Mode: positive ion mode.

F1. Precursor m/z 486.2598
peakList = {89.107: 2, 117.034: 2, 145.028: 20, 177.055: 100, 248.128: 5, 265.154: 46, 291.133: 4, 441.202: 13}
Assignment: Ranked ion formulas (unconfirmed): C26H36N3O6+ 0.20. Neutral losses: C2H7N to 441.202. Eluted at 3.1 min.

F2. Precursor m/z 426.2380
peakList = {86.097: (39, "C5H12N+"), 101.096: (4, "C6H13O+"), 116.071: 4, 120.081: (100, "C8H10N+"), 147.044: (16, "C9H7O2+"), 233.165: (36, "C14H21N2O+"), 235.145: (11, "C13H19N2O2+"), 261.159: (4, "C15H21N2O2+"), 267.148: (5, "C17H19N2O+"), 279.171: (5, "C15H23N2O3+")}
Assignment: [M+H]+ of C24H31N3O4; a weak lead is Leu-Phe-Phe, CC(C)CC(N)C(=O)NC(Cc1ccccc1)C(=O)NC(Cc1ccccc1)C(=O)O or something close to it. (p = 0.53). Eluted at 3.1 min.
Possible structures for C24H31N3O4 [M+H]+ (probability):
Phe-Leu-Phe, CC(C)CC(NC(=O)C(N)Cc1ccccc1)C(=O)NC(Cc1ccccc1)C(=O)O (0.25)
Leu-Phe-Phe, CC(C)CC(N)C(=O)NC(Cc1ccccc1)C(=O)NC(Cc1ccccc1)C(=O)O (0.14)
Phe-Phe-Leu, CC(C)CC(NC(=O)C(Cc1ccccc1)NC(=O)C(N)Cc1ccccc1)C(=O)O (0.04)
Phe-Ile-Phe, CCC(C)C(NC(=O)C(N)Cc1ccccc1)C(=O)NC(Cc1ccccc1)C(=O)O (0.03)
not listed (0.54)

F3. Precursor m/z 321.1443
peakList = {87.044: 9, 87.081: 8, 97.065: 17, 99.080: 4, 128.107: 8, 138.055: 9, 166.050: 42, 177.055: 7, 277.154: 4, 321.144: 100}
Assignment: Ranked ion formulas (unconfirmed): C16H21N2O5+ 0.61. If right, neutral C16H20N2O5, [M+H]+. Assuming C16H21N2O5+: fragments: 277.154 C15H21N2O3+, 177.055 C10H9O3+, 166.050 C8H8NO3+, 138.055 C7H8NO2+, 128.107 C7H14NO+, 99.080 C6H11O+, 97.065 C6H9O+, 87.081 C5H11O+, 87.044 C4H7O2+. Eluted at 3.2 min.

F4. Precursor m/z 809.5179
peakList = {145.028: (25, "C9H5O2+"), 175.039: (17, "C10H7O3+"), 177.055: (100, "C10H9O3+"), 183.149: (12, "C10H19N2O+"), 207.065: (53, "C11H11O4+"), 229.155: (13, "C11H21N2O3+"), 265.154: (35, "C14H21N2O3+"), 298.176: (8, "C14H24N3O4+"), 441.201: 16, 526.322: 12}
Assignment: Best ion formula, uncertain: C39H69N8O10+. (p = 0.56). Eluted at 3.4 min.

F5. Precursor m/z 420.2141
peakList = {86.097: (100, "C5H12N+"), 132.102: (34, "C6H14NO2+"), 138.055: (11, "C7H8NO2+"), 166.050: (14, "C8H8NO3+"), 193.061: (39, "C9H9N2O3+"), 206.118: (11, "C12H16NO2+"), 255.170: (56, "C13H23N2O3+"), 261.123: (13, "C14H17N2O3+"), 331.113: 12, 420.213: (97, "C21H30N3O6+ (precursor)")}
Assignment: Best ion formula, uncertain: C21H30N3O6+. (p = 0.51). Eluted at 3.3 min.

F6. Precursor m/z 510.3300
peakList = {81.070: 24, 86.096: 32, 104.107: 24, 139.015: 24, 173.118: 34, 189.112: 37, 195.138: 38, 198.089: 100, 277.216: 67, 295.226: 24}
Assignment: By mass alone: 173.118 C9H17O3+, 104.107 C5H14NO+, 86.096 C5H12N+, 81.070 C6H9+. Possible markers: 104.107 (choline), 86.096 (leucine or isoleucine immonium). Eluted at 3.5 min.

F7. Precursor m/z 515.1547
peakList = {86.096: 3, 109.028: 3, 117.033: 3, 127.039: 4, 145.029: (24, "C9H5O2+"), 177.055: (100, "C10H9O3+"), 303.086: (6, "C16H15O6+")}
Assignment: C26H27O11+; most likely C26H26O11 as [M+H]+. No structure assigned. Likely class: Cinnamic acids and derivatives. (p = 0.71). Eluted at 3.5 min.
Possible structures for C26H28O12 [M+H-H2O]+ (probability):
COc1cc(C=CC(=O)OC2C(O)C(O)C(O)C(OC(=O)C=Cc3ccc(O)c(OC)c3)C2O)ccc1O (0.09)
COc1cc(C=CC(=O)OC2C(O)C(O)C(OC(=O)C=Cc3ccc(O)c(OC)c3)C(O)C2O)ccc1O (0.06)
not listed (0.85)

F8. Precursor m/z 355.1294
peakList = {103.054: (23, "C8H7+"), 121.065: (90, "C8H9O+"), 130.065: (52, "C9H8N+"), 131.049: (34, "C9H7O+"), 166.050: (37, "C8H8NO3+"), 190.086: (15, "C11H12NO2+"), 267.112: (20, "C16H15N2O2+ (C3H4O3 lost)"), 295.107: (91, "C17H15N2O3+ (C2H4O2 lost)"), 327.134: (48, "C18H19N2O4+ (CO lost)"), 355.129: (100, "C19H19N2O5+ (precursor)")}
Assignment: Best ion formula, uncertain: C19H19N2O5+. (p = 0.51). Eluted at 3.3 min.

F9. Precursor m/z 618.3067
peakList = {151.112: (30, "C10H15O+"), 162.022: (12, "C5H8NO3S+"), 179.049: 18, 231.044: 11, 275.200: (14, "C18H27O2+"), 293.211: (50, "C18H29O3+"), 350.215: (24, "C20H32NO2S+"), 368.224: (11, "C20H34NO3S+"), 453.242: 100, 471.252: 26}
Assignment: C28H48N3O10S+; most likely C28H47N3O10S as [M+H]+. No structure assigned. (p = 0.82). Eluted at 3.5 min.
Possible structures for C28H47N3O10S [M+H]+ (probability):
CCCCCC(O)C(C=CC(=O)CCCCCCCC(=O)O)SCC(NC(=O)CCC(N)C(=O)O)C(=O)NCC(=O)O (in silico) (0.11)
not listed (0.89)

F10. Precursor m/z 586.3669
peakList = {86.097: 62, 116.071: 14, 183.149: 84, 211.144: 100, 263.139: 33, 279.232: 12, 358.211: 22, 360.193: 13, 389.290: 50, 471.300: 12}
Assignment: By mass alone: 116.071 C5H10NO2+, 86.097 C5H12N+. Possible markers: 86.097 (leucine or isoleucine immonium). Eluted at 3.1 min.

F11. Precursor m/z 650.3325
peakList = {109.101: (13, "C8H13+"), 137.096: (8, "C9H13O+"), 151.112: (48, "C10H15O+"), 155.107: (7, "C9H15O2+"), 162.022: (10, "C5H8NO3S+"), 173.117: (17, "C9H17O3+"), 177.127: (8, "C12H17O+"), 179.049: 19, 293.211: (100, "C18H29O3+"), 308.091: 19}
Assignment: Best ion formula, uncertain: C29H52N3O11S+. This ion alone may not settle the call. (p = 0.60). Eluted at 3.6 min.

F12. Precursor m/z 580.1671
peakList = {91.054: 3, 119.049: (7, "C8H7O+"), 140.068: 36, 147.044: (11, "C9H7O2+"), 175.039: (40, "C10H7O3+"), 177.055: (4, "C10H9O3+"), 194.045: (14, "C9H8NO4+"), 207.065: (100, "C11H11O4+"), 351.108: (6, "C17H19O8+"), 369.118: 3}
Assignment: C26H30NO14+; most likely C26H29NO14 as [M+H]+. No structure assigned. Likely class: Cinnamic acids and derivatives. (p = 0.75). Eluted at 3.2 min.

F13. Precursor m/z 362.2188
peakList = {79.054: (10, "C6H7+"), 93.070: (15, "C7H9+"), 115.039: (8, "C5H7O3+"), 120.081: 13, 129.018: (13, "C5H5O4+"), 133.101: (9, "C10H13+"), 135.117: (100, "C10H15+"), 139.075: (14, "C8H11O2+"), 177.127: (25, "C12H17O+"), 195.138: (98, "C12H19O2+")}
Assignment: Best ion formula, uncertain: C17H32NO7+. (p = 0.72). Eluted at 3.1 min.

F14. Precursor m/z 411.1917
peakList = {89.107: 3, 117.033: 3, 145.028: (27, "C9H5O2+"), 147.044: (37, "C9H7O2+ coumaroyl acylium"), 177.055: (100, "C10H9O3+ feruloyl acylium"), 218.118: (7, "C13H16NO2+"), 235.144: (29, "C13H19N2O2+"), 248.128: 4, 265.154: (23, "C14H21N2O3+"), 411.191: (4, "C23H27N2O5+ (precursor)")}
Assignment: Likely COc1cc(C=CC(=O)NCCCCNC(=O)C=Cc2ccc(O)cc2)ccc1O (C23H26N2O5, [M+H]+). (p = 0.73). Eluted at 3.2 min.
Possible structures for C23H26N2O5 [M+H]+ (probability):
COc1cc(C=CC(=O)NCCCCNC(=O)C=Cc2ccc(O)cc2)ccc1O (0.73)
Coumaroyl feruloylputrescine, COc1cc(C=CC(=O)N(CCCCN)C(=O)C=Cc2ccc(O)cc2)ccc1O (0.04)
not listed (0.23)

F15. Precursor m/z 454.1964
peakList = {86.097: (48, "C5H12N+"), 120.081: (85, "C8H10N+"), 130.050: (30, "C5H8NO3+"), 130.065: (43, "C9H8N+"), 146.060: (30, "C9H8NO+"), 166.086: (46, "C9H12NO2+"), 193.061: (51, "C9H9N2O3+"), 243.149: (41, "C15H19N2O+"), 289.154: (87, "C16H21N2O3+"), 454.196: (100, "C24H28N3O6+ (precursor)")}
Assignment: Best ion formula, uncertain: C24H28N3O6+. (p = 0.66). Eluted at 3.3 min.

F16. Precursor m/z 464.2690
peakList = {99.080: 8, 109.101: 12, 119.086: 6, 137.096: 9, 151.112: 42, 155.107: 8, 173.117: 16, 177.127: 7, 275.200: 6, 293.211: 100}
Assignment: By mass alone: 119.086 C9H11+, 109.101 C8H13+. Eluted at 3.6 min.

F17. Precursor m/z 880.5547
peakList = {86.096: (100, "C5H12N+"), 183.149: (39, "C10H19N2O+"), 185.093: (12, "C8H13N2O3+"), 211.144: (31, "C11H19N2O2+"), 229.155: (62, "C11H21N2O3+"), 242.149: (28, "C11H20N3O3+"), 298.176: (39, "C14H24N3O4+"), 316.186: 22, 526.323: 44, 652.403: 21}
Assignment: Best ion formula, uncertain: C42H74N9O11+. (p = 0.57). Eluted at 3.4 min.

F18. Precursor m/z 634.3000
peakList = {162.022: (20, "C5H8NO3S+"), 179.049: 17, 285.126: 25, 291.194: (21, "C16H25N3O2+•"), 323.168: (17, "C18H27O3S+"), 348.199: (20, "C20H30NO2S+"), 349.185: 16, 366.211: 25, 469.237: 28, 487.247: 100}
Assignment: C28H48N3O11S+; most likely C28H47N3O11S as [M+H]+. No structure assigned. (p = 0.73). Eluted at 3.5 min.
Possible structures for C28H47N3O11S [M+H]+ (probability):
CCCCCC(O)C=CC1C(SCC(NC(=O)CCC(N)C(=O)O)C(=O)NCC(=O)O)CC(O)C1CC(O)CCC(=O)O (in silico) (0.15)
not listed (0.85)

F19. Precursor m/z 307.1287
peakList = {97.065: (5, "C6H9O+"), 115.075: (19, "C6H11O2+"), 119.049: (9, "C8H7O+"), 138.055: (8, "C7H8NO2+"), 147.044: (50, "C9H7O2+"), 166.050: (79, "C8H8NO3+"), 193.061: (7, "C9H9N2O3+"), 204.102: (7, "C12H14NO2+"), 275.175: 6, 307.128: (100, "C15H19N2O5+ (precursor)")}
Assignment: Best ion formula, uncertain: C15H19N2O5+. (p = 0.51). Eluted at 3.2 min.

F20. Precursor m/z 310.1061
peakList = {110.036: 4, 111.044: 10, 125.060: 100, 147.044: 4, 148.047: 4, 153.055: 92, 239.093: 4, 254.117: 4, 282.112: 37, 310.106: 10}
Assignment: Ranked ion formulas (unconfirmed): C18H16NO4+ 0.58. Assuming C18H16NO4+: peaks explained: 282.112 C17H16NO3+, 153.055 C8H9O3+, 125.060 C7H9O2+, 111.044 C6H7O2+. Neutral losses: CO to 282.112. Eluted at 3.3 min.

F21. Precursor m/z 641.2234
peakList = {167.070: (51, "C9H11O3+"), 173.060: (32, "C11H9O2+"), 181.049: (100, "C9H9O4+"), 201.055: (48, "C12H9O3+"), 203.071: (21, "C12H11O3+"), 219.066: (39, "C12H11O4+"), 233.081: (41, "C13H13O4+"), 234.088: (43, "C13H14O4+•"), 385.128: (31, "C21H21O7+"), 641.221: (30, "C33H37O13+ (precursor)")}
Assignment: C33H37O13+; most likely C33H36O13 as [M+H]+. No structure assigned. (p = 0.78). Eluted at 3.3 min.

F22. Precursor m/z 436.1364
peakList = {120.081: (8, "C8H10N+"), 129.050: 7, 140.814: 6, 159.050: 6, 217.047: (27, "C10H10NaO4+"), 220.097: (27, "C12H14NO3+"), 347.697: 7, 436.137: (100, "C22H23NNaO7+ (precursor)")}
Assignment: [M+Na]+ of C22H23NO7; best candidate, uncertain: Noscapine, COc1ccc2c(c1OC)C(=O)OC2C1c2c(cc3c(c2OC)OCO3)CCN1C. (p = 0.61). Eluted at 3.6 min.
Possible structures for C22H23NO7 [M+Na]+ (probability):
Noscapine, COc1ccc2c(c1OC)C(=O)OC2C1c2c(cc3c(c2OC)OCO3)CCN1C (0.61)
COc1ccc2c(c1OC)C(C1c3c(cc4c(c3OC)OCO4)CCN1C)OC2=O (0.11)
not listed (0.28)

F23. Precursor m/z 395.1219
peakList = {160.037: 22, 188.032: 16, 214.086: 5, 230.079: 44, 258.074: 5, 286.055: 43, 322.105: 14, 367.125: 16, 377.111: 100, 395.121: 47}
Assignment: Ranked ion formulas (unconfirmed): C14H24N2O9P+ 0.22; C19H20N2NaO6+ 0.18. Neutral losses: H2O to 377.111. Eluted at 3.3 min.

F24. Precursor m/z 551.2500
peakList = {97.065: (12, "C6H9O+"), 124.076: (11, "C7H10NO+"), 165.139: (8, "C10H17N2+"), 166.123: (49, "C10H16NO+"), 193.134: (67, "C11H17N2O+"), 194.118: (10, "C11H16NO2+"), 215.118: (10, "C13H15N2O+"), 358.213: (7, "C20H28N3O3+"), 386.208: (19, "C21H28N3O4+"), 551.250: (100, "C29H35N4O7+ (precursor)")}
Assignment: Best ion formula, uncertain: C29H35N4O7+. (p = 0.51). Eluted at 3.6 min.

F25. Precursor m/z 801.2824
peakList = {86.096: (3, "C5H12N+"), 162.056: 3, 207.065: 3, 231.040: 2, 368.878: 2, 419.440: 3, 433.172: 22, 436.660: 3, 463.183: 73, 801.284: (100, "C40H46N2NaO14+ (precursor)")}
Assignment: C40H46N2NaO14+; most likely C40H46N2O14 as [M+Na]+. No structure assigned. This ion alone may not settle the call. (p = 0.75). Eluted at 3.4 min.

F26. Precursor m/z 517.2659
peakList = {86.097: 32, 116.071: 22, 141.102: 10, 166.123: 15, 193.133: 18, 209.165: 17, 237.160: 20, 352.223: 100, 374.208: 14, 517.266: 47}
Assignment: By mass alone: 116.071 C5H10NO2+, 86.097 C5H12N+. Possible markers: 86.097 (leucine or isoleucine immonium). Eluted at 3.2 min.

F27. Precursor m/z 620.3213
peakList = {76.022: (6, "C2H6NS+"), 99.080: 3, 121.101: 3, 151.112: (5, "C10H15O+"), 162.022: (9, "C5H8NO3S+"), 179.049: 17, 233.059: 6, 277.216: (40, "C18H29O2+"), 295.226: (100, "C18H31O3+"), 308.091: 15}
Assignment: Best ion formula, uncertain: C28H50N3O10S+. Likely class: Carboxylic acids and derivatives. (p = 0.88). Eluted at 3.6 min.

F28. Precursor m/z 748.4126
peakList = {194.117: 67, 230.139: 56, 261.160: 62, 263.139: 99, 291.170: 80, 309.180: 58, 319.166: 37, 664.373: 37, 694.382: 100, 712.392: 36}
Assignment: Neutral losses: 2 H2O to 712.392, 3 H2O to 694.382. Eluted at 3.1 min.

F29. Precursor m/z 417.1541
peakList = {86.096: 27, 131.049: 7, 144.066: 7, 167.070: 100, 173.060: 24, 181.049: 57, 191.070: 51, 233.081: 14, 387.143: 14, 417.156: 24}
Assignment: Neutral losses: CH2O to 387.143. By mass alone: 144.066 C6H10NO3+, 86.096 C5H12N+. Possible markers: 86.096 (leucine or isoleucine immonium). Eluted at 3.4 min.

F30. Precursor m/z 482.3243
peakList = {86.096: (4, "C5H12N+"), 105.024: 3, 110.071: (35, "C5H8N3+"), 156.077: (17, "C6H10N3O2+"), 436.316: (18, "C24H42N3O4+ (CH2O2 lost)"), 459.357: 3, 482.324: (100, "C25H44N3O6+ (precursor)")}
Assignment: C25H44N3O6+; most likely C25H43N3O6 as [M+H]+. No structure assigned. (p = 0.70). Eluted at 3.4 min.

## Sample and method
Species: Zea mays
MS platform: Q-Exactive
Study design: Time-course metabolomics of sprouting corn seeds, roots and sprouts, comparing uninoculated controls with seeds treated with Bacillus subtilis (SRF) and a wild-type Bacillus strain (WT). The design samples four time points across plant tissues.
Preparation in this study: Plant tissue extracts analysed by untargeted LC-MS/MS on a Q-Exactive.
Sample metadata: time: time point T3; material: seed; treatment: uninoculated control
Project: Corn Time Laps II
Tags: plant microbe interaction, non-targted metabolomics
